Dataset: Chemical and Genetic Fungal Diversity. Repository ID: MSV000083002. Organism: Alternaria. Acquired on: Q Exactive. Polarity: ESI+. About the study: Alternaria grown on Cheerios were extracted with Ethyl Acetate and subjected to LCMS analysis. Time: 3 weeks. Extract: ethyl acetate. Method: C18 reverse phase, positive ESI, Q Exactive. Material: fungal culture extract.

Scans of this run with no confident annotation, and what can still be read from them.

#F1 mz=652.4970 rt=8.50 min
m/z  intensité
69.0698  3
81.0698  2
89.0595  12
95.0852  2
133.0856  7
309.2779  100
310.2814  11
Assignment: Tentatively CCCCCCCCC=CCCCCCCCC(=O)OCCOCCOCCOCCOCCOCCOCCOCCO or a related isomer (C34H66O10, [M+NH4]+).
Candidates for C34H66O10 [M+NH4]+, with the chance of each: CCCCCCCCC=CCCCCCCCC(=O)OCCOCCOCCOCCOCCOCCOCCOCCO, p=0.59; other, p=0.41

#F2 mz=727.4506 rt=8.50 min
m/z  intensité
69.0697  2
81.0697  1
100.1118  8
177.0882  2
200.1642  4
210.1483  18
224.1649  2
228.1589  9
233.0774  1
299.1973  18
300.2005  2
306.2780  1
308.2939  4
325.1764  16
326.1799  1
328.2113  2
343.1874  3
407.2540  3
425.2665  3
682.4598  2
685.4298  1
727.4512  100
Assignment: Low-mass fragments fit 100.1118 C6H14N+, 81.0697 C6H9+, 69.0697 C5H9+. No formula scored well. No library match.

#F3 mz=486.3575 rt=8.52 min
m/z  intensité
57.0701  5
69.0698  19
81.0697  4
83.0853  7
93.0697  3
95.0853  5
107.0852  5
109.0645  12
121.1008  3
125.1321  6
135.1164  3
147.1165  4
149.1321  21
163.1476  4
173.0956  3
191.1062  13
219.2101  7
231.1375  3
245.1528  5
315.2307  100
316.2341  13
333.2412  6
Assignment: Low-mass fragments fit 149.1321 C11H17+, 109.0645 C7H9O+, 69.0698 C5H9+. Tentative formulas, best first: C30H48NO4+ (94% of fragment height). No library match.

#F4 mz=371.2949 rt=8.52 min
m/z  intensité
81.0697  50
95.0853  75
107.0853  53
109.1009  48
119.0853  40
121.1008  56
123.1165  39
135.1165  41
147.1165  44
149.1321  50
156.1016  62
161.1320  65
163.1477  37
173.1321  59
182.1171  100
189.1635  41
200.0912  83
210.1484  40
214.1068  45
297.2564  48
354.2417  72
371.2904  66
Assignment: Best ion formula, uncertain: C25H39O2+. A better scan would help confirm this.

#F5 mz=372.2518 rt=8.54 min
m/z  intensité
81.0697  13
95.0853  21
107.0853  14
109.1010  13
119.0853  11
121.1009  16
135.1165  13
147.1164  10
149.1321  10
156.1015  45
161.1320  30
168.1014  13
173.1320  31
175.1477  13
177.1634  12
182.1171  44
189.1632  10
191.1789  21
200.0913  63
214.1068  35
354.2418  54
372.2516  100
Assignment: Mass differences fit H2O to 354.2418. Likely formula C23H33NO3 ([M+H]+, ion C23H34NO3+). A better scan would help confirm this.

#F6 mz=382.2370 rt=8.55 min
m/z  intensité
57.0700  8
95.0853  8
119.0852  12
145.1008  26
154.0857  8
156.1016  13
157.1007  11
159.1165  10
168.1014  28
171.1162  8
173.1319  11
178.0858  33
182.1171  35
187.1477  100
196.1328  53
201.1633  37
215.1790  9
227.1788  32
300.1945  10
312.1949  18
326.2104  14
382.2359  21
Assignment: Best ion formula, uncertain: C24H32NO3+. A better scan would help confirm this.

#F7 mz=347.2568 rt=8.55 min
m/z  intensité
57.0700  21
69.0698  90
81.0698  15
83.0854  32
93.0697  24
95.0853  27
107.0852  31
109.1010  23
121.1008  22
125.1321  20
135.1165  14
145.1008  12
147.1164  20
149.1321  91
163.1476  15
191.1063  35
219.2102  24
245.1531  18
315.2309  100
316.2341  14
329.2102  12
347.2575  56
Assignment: Mass differences fit CH4O to 315.2309. Likely formula C22H34O3 ([M+H]+, ion C22H35O3+).
Candidates for C22H34O3 [M+H]+, with the chance of each: Volemolide, COC12CCC3(C)C(CCC3C(C)C=CC(C)C(C)C)C1=CC(=O)O2, p=0.43; COC(=O)C1=CC(=O)CCC2(C)C1CCC2C(C)C=CC(C)C(C)C, p=0.06; Demethylincisterol A5, CC(=CC(C)C1CCC2C3=CC(=O)OC3(O)CCC21C)C(C)C(C)C, p=0.04; other, p=0.47

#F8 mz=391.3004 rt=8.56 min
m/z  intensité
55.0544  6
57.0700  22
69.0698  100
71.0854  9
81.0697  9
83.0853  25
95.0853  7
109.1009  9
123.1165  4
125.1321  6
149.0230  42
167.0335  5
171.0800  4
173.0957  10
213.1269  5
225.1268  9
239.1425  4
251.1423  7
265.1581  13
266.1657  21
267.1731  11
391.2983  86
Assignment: Low-mass fragments fit 83.0853 C6H11+, 69.0698 C5H9+, 57.0700 C4H9+. No formula scored well. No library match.

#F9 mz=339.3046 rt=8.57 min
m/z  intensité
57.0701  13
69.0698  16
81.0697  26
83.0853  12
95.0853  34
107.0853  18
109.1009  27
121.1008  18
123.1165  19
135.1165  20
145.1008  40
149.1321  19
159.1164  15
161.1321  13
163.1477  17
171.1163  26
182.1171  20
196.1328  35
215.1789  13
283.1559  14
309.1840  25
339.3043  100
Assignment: Best ion formula, uncertain: C25H39+. Another ion of the same compound would help confirm this.

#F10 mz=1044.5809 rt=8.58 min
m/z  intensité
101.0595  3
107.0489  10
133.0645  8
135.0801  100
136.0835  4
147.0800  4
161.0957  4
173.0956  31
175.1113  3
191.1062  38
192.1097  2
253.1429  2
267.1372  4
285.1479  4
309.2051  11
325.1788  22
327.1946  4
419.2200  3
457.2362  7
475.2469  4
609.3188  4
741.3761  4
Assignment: Main product ions: 325.1788 C21H25O3+, 309.2051 C18H29O4+, 191.1062 C12H15O2+, 173.0956 C12H13O+, 135.0801 C9H11O+, 107.0489 C7H7O+. Likely formula C63H78O12 ([M+NH4]+, ion C63H82NO12+).

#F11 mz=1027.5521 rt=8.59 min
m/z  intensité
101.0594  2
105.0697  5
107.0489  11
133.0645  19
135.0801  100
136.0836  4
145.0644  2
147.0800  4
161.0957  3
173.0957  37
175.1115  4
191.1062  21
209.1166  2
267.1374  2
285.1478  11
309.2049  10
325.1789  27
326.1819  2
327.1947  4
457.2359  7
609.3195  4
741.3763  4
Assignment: Best ion formula, uncertain: C63H79O12+.

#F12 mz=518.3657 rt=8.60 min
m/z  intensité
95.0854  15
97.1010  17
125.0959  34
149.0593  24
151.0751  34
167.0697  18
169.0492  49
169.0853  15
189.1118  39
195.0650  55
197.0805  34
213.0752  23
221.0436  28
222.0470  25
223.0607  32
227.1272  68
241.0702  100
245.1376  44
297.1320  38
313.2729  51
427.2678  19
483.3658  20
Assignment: Best ion formula, uncertain: C27H52NO8+. A better scan would help confirm this.

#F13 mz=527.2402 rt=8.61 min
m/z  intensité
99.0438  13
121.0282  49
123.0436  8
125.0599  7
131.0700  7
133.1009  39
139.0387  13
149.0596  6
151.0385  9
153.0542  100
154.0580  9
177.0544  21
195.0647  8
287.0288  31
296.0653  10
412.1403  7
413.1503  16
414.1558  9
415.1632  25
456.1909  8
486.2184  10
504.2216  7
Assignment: Low-mass fragments fit 153.0542 C8H9O3+, 133.1009 C10H13+, 99.0438 C5H7O2+. No formula scored well. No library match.

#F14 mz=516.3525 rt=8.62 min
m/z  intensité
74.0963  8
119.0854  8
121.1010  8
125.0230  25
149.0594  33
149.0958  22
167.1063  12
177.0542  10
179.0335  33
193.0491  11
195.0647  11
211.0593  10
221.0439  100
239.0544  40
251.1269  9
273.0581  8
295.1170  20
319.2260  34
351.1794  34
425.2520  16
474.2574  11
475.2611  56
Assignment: Assigned ions: 239.0544 C11H11O6+, 221.0439 C11H9O5+, 179.0335 C9H7O4+, 149.0958 C10H13O+, 149.0594 C9H9O2+, 125.0230 C6H5O3+. Likely formula C27H46O8 ([M+NH4]+, ion C27H50NO8+).

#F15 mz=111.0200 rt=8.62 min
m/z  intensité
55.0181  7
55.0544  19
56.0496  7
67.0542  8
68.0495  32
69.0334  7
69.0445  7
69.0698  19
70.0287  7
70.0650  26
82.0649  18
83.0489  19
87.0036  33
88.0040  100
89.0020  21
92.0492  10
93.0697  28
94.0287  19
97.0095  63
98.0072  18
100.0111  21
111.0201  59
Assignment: Low-mass fragments fit 55.0181 C3H3O+. No formula scored well. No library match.

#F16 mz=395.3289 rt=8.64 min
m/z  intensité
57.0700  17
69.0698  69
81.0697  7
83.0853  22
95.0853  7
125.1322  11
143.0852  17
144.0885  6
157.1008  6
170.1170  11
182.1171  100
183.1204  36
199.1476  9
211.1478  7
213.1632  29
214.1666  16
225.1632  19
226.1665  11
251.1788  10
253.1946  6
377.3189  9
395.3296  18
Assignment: Main product ions: 225.1632 C17H21+, 213.1632 C16H21+, 143.0852 C11H11+, 83.0853 C6H11+, 69.0698 C5H9+, 57.0700 C4H9+. The ion is C28H43O+.
Candidates for C28H42O [M+H]+, with the chance of each: CC(C)C(C)C=CC(C)C1CC=C2C3=C(CCC21C)C1(C)CCC(O)CC1=CC3, p=0.31; other, p=0.69

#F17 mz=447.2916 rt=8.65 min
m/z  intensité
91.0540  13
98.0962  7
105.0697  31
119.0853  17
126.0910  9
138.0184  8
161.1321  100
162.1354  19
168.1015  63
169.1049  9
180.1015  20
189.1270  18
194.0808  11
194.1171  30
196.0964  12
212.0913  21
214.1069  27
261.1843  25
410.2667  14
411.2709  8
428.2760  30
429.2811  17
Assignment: Mass differences fit H2O to 429.2811. Best ion formula, uncertain: C26H40NO5+. What was isolated is the M+1 isotope of that ion.

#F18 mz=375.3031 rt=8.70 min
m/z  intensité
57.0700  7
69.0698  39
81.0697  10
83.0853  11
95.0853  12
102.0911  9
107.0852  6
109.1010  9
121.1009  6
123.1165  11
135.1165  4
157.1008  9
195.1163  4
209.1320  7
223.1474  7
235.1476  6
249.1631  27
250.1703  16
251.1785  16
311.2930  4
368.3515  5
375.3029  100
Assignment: The ion is C28H39+. A better scan would help confirm this.

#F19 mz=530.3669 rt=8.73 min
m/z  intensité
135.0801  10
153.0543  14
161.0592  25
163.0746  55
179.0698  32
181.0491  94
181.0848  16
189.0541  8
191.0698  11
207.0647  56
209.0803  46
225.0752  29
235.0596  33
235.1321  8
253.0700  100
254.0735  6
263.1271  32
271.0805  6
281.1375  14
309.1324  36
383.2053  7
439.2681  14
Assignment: Peaks explained: 253.0700 C12H13O6+, 207.0647 C11H11O4+, 181.0491 C9H9O4+, 163.0746 C10H11O2+. Likely formula C28H48O8 ([M+NH4]+, ion C28H52NO8+).

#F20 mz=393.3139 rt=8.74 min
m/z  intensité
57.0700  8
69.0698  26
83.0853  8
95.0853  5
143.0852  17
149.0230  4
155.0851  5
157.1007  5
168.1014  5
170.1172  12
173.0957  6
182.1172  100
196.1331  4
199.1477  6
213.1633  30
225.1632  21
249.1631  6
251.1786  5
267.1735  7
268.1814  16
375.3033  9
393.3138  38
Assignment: The ion is C28H41O+. A better scan would help confirm this.

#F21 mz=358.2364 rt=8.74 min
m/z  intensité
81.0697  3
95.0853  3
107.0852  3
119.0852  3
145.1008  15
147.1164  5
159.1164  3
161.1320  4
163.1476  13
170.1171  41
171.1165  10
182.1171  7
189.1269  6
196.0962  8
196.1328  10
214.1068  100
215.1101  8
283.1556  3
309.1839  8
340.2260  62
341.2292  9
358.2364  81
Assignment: Mass differences fit H2O to 340.2260. Low-mass fragments fit 170.1171 C9H16NO2+, 163.1476 C12H19+, 145.1008 C11H13+. No formula scored well. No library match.

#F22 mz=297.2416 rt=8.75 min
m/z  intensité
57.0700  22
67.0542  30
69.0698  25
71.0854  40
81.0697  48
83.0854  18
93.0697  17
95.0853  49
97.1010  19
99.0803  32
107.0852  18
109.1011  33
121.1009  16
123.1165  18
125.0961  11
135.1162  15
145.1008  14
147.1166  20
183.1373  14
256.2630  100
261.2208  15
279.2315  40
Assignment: Mass differences fit H2O to 279.2315, 2 H2O to 261.2208. Fragment formulas: 95.0853 C7H11+, 81.0697 C6H9+. The ion is C18H33O3+.
